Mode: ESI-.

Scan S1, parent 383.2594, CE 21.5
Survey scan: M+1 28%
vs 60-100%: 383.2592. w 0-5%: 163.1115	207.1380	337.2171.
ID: Ion C25H35O3-, likely [M-H]- of C25H36O3; structure open. RT 1680 s.

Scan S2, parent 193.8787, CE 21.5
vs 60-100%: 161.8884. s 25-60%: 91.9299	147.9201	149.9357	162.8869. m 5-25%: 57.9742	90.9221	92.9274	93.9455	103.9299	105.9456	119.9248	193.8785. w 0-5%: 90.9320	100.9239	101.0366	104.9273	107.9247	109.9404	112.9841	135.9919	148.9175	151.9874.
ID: Likely inorganic or metal-containing ion. The spectrum may be mixed. RT 1681 s.

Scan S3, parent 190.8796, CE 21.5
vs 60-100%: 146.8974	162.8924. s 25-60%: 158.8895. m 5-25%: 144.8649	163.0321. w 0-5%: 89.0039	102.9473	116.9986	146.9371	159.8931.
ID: Likely inorganic or metal-containing ion. The spectrum may be mixed. RT 1681 s.

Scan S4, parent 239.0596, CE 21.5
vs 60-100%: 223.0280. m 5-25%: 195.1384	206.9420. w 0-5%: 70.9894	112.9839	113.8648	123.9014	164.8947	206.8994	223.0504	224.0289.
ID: Candidate ion formulas, none certain: C8H15O6S-, score 0.19. The spectrum may be mixed. RT 1681 s.

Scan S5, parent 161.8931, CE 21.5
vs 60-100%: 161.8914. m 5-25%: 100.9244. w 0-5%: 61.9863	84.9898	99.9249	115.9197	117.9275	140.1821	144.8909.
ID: Likely inorganic or metal-containing ion. The spectrum may be mixed. RT 1681 s.

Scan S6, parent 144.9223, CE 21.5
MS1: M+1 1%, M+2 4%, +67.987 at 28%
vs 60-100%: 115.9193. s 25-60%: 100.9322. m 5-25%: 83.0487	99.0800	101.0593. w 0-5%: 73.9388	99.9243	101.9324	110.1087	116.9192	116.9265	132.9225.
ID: Likely inorganic or metal-containing ion. RT 1681 s.

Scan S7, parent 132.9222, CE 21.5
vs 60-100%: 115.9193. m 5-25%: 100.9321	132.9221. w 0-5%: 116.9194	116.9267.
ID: Likely inorganic or metal-containing ion. A better scan would help confirm this. RT 1681 s.

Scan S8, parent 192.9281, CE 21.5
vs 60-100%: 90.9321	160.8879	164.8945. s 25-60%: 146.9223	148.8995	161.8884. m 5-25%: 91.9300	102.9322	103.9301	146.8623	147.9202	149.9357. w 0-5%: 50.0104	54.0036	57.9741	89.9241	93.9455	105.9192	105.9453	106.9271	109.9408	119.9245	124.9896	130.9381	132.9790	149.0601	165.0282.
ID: Likely inorganic or metal-containing ion. The spectrum may be mixed. RT 1681 s.

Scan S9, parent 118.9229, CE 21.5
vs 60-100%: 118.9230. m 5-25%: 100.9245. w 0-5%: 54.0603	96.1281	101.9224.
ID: Likely inorganic or metal-containing ion. The spectrum may be mixed. RT 1682 s.

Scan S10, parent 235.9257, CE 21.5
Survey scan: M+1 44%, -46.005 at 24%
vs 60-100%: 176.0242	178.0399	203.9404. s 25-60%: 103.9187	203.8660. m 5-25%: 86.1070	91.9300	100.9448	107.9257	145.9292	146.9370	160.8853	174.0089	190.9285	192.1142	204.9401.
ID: Likely inorganic or metal-containing ion. RT 1682 s.

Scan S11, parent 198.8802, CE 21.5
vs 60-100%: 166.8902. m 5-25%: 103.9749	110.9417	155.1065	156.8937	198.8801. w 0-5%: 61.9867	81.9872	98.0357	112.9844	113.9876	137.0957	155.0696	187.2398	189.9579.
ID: Likely inorganic or metal-containing ion. RT 1682 s.

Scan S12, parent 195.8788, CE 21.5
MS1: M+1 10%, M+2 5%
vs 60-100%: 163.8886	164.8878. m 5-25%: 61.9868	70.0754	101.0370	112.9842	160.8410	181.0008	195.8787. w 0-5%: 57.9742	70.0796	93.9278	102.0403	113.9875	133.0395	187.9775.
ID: Likely inorganic or metal-containing ion. RT 1682 s.

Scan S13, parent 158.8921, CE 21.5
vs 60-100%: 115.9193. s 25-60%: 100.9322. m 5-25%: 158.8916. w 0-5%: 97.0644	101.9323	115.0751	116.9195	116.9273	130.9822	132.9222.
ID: Likely inorganic or metal-containing ion. The spectrum may be mixed. RT 1682 s.

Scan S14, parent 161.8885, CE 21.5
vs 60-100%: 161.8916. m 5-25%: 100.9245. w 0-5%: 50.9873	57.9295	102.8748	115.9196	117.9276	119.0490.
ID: Likely inorganic or metal-containing ion. The spectrum may be mixed. RT 1683 s.

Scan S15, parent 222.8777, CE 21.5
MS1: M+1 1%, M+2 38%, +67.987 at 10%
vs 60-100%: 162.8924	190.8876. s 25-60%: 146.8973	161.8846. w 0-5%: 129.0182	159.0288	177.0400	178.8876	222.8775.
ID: Likely inorganic or metal-containing ion. RT 1683 s.

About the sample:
Sample origin: Solanum lycopersicum
Mass spectrometer: Thermo Q Exactive Plus Orbitrap
Strain: Moneymaker
Extract: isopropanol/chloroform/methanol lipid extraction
Method: C30 reversed phase, negative mode
Treatment: control (no waterlogging)
Material: roots
This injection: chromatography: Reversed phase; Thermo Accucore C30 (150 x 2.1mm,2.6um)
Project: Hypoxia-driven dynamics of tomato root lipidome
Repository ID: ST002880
